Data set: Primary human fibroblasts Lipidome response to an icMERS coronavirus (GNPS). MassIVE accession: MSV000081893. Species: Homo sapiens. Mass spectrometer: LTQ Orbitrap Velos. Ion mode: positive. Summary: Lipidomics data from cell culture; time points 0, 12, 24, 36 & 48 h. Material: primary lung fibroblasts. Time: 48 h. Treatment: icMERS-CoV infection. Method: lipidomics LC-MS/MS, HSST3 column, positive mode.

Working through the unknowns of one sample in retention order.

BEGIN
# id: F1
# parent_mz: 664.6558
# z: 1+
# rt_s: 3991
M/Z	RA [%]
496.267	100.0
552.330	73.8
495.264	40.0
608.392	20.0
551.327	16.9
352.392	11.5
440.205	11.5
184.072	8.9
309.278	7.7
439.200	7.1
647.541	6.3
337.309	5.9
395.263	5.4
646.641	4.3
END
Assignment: Ion formula probably C43H86NO3+. Much of the strong signal is not assigned to this ion.

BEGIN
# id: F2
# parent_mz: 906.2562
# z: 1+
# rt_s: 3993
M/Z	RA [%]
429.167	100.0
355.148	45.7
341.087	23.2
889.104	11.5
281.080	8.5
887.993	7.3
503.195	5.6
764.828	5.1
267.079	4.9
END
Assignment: Reads as siloxane background ion. A better scan would help confirm this.

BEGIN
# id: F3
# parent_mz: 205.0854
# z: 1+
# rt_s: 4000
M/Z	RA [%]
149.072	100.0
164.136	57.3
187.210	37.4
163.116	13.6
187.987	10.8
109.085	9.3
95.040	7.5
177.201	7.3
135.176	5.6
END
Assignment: Composition C12H13O3+; not identified further. A better scan would help confirm this. Much of the strong signal is not assigned to this ion.

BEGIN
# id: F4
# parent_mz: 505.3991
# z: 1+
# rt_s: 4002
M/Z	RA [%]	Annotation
180.174	100.0	C12H22N+
109.101	43.8	C8H13+
123.117	35.8	C9H15+
236.236	34.0	C16H30N+
181.178	28.8
97.101	27.8	C7H13+
111.117	24.1	C8H15+
95.086	23.3	C7H11+
108.044	18.8	C6H6NO+
121.101	17.9	C9H13+
96.081	17.3	C6H10N+
107.085	16.8	C8H11+
151.148	16.6	C11H19+
137.132	16.0	C10H17+
292.299	13.1	C20H38N+
208.205	11.8	C14H26N+
237.241	11.6
250.252	11.2	C17H32N+
125.132	11.0	C9H17+
165.163	10.9	C12H21+
163.148	9.6	C12H19+
124.111	9.4	C8H14N+
END
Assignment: Ion formula probably C30H53N2O4+. A better scan would help confirm this.

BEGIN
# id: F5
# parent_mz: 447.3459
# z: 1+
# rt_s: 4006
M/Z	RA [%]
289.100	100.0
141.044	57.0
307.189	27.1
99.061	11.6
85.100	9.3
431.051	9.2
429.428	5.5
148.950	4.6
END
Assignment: Ion formula probably C28H47O4+. A better scan would help confirm this. Much of the strong signal is not assigned to this ion.

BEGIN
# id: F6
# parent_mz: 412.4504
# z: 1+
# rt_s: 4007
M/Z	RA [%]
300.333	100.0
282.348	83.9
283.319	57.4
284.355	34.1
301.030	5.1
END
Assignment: Composition C27H58NO+; not identified further. A better scan would help confirm this. Much of the strong signal is not assigned to this ion.

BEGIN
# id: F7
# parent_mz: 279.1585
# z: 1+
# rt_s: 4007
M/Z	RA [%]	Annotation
149.023	100.0	C8H5O3+
END
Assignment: Likely formula C16H22O4 ([M+H]+, ion C16H23O4+). A better scan would help confirm this.
Possible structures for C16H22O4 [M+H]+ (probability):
Dibutyl phthalate, CCCCOC(=O)c1ccccc1C(=O)OCCCC (30%)
Diisobutyl phthalate, CC(C)COC(=O)c1ccccc1C(=O)OCC(C)C (6%)
MEHP, CCCCC(CC)COC(=O)c1ccccc1C(=O)O (4%)
something else (60%)

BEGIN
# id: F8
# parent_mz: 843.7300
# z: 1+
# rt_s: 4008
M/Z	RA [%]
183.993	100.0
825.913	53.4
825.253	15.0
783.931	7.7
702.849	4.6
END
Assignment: Ion formula probably C49H100N2O6P+. A better scan would help confirm this.

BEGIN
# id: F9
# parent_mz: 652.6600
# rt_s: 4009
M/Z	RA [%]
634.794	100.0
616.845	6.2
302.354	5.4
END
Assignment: Composition C42H86NO3+; not identified further. A better scan would help confirm this.

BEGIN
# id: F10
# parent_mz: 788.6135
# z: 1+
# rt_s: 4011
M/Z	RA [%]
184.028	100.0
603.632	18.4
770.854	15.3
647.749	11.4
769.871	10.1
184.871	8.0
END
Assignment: A weak lead: PC 36:1, C44H86NO8P, [M+H]+. A better scan would help confirm this.

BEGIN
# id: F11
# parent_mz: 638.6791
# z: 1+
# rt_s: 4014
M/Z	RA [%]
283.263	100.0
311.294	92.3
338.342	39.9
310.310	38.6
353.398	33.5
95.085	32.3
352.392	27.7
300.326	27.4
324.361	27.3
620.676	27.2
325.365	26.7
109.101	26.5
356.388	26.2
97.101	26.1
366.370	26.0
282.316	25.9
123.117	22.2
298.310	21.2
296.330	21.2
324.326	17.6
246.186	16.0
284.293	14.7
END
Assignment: Candidate ion formulas, none certain: C42H88NO2+ (score 0.56, explains 81%). If C42H88NO2+: fragment formulas: 356.388 C23H50NO+, 352.392 C24H50N+, 338.342 C22H44NO+, 324.361 C22H46N+, 324.326 C21H42NO+, 311.294 C20H39O2+, 310.310 C20H40NO+, 300.326 C19H42NO+, 298.310 C19H40NO+, 296.330 C20H42N+, 284.293 C18H38NO+, 283.263 C18H35O2+, 282.316 C19H40N+, 123.117 C9H15+, 109.101 C8H13+, 97.101 C7H13+, 95.085 C7H11+. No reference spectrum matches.

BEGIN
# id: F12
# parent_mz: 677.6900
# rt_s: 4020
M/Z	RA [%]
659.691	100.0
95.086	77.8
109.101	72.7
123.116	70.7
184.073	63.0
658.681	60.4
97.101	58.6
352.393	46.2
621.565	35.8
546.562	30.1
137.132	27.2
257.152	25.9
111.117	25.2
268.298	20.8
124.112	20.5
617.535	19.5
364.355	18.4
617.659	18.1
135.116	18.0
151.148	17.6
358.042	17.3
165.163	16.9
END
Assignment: Low-mass fragments fit 151.148 C11H19+, 137.132 C10H17+, 124.112 C8H14N+, 123.116 C9H15+, 111.117 C8H15+, 109.101 C8H13+, 97.101 C7H13+, 95.086 C7H11+. No confident formula. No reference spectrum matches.

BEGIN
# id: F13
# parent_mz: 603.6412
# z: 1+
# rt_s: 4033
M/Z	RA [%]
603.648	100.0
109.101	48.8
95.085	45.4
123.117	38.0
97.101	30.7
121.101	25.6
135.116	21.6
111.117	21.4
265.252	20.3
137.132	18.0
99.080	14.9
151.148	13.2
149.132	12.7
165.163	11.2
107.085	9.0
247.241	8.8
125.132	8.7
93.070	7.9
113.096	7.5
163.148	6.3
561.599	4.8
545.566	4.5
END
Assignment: Candidate ion formulas, none certain: C42H83O+ (score 0.70, explains 100%). The first would be C42H82O as [M+H]+. If C42H83O+: assigned ions: 561.599 C39H77O+, 545.566 C38H73O+, 265.252 C18H33O+, 247.241 C18H31+, 165.163 C12H21+, 163.148 C12H19+, 151.148 C11H19+, 149.132 C11H17+, 137.132 C10H17+, 135.116 C10H15+, 125.132 C9H17+, 123.117 C9H15+, 121.101 C9H13+, 113.096 C7H13O+, 111.117 C8H15+, 109.101 C8H13+, 107.085 C8H11+, 99.080 C6H11O+, 97.101 C7H13+, 95.085 C7H11+, 93.070 C7H9+. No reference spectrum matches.

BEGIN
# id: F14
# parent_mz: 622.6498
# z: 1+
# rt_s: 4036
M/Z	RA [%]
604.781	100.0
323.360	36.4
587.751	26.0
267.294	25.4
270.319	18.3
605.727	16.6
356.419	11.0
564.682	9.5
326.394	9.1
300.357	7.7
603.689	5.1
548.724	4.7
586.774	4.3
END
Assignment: Ion formula probably C41H84NO2+. A better scan would help confirm this.

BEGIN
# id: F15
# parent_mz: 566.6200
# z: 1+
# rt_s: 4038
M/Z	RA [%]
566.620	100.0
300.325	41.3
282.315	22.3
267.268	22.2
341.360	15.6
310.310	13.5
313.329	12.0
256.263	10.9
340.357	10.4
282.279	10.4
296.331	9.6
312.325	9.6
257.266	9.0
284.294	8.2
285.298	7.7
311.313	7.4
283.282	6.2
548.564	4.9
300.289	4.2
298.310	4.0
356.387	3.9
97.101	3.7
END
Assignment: Low-mass fragments fit 97.101 C7H13+. Candidate ion formulas, none certain: C38H80NO+ (score 0.19, explains 65%). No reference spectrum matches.

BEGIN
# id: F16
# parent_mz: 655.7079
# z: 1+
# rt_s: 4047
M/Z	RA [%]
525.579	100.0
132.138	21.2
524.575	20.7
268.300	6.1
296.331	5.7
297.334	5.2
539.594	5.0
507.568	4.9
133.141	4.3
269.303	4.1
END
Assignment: Reads as inorganic or metal-containing ion.

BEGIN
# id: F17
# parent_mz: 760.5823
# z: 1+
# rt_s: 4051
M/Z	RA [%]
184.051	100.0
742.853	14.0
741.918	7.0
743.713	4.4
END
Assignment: Likely the lipid PC 34:1 (C42H82NO8P, [M+H]+).

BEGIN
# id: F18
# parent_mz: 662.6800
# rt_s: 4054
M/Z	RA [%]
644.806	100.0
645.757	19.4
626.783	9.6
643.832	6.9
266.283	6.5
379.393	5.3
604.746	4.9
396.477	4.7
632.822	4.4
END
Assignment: Ion formula probably C44H88NO2+.

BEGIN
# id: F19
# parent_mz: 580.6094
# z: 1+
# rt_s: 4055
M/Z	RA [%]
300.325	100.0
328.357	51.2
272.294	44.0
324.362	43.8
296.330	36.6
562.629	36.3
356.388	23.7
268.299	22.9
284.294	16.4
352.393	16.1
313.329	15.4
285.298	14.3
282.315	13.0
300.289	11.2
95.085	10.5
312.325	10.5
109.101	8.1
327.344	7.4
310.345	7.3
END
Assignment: Reads as inorganic or metal-containing ion. A better scan would help confirm this.

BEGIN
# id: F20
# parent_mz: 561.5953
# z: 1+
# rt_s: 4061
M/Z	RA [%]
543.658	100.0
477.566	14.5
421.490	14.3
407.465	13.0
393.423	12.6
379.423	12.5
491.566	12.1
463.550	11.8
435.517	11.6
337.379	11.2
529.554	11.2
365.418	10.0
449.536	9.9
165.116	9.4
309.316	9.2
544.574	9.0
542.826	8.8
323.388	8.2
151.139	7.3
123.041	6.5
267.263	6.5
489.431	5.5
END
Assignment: Ion formula probably C39H77O+. Another ion of the same compound would help confirm this.

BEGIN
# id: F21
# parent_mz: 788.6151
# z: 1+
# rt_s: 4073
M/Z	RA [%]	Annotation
184.029	100.0
770.894	20.3
603.642	15.5	C42H83O+
769.922	14.4
523.575	6.4
771.882	6.3
184.931	5.8
647.790	5.1
476.443	4.0	C31H58NO2+
END
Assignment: Ion formula probably C44H87NO8P+.

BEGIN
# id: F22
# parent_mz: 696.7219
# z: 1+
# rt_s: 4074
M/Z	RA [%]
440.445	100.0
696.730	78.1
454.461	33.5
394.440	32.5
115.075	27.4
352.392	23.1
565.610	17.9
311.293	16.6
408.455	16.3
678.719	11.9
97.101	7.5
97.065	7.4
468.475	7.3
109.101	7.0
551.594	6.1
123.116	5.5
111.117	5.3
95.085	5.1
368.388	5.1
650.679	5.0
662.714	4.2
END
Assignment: Low-mass fragments fit 123.116 C9H15+, 111.117 C8H15+, 109.101 C8H13+, 97.101 C7H13+, 95.085 C7H11+. Candidate ion formulas, none certain: C45H94NO3+ (score 0.28, explains 92%). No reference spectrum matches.
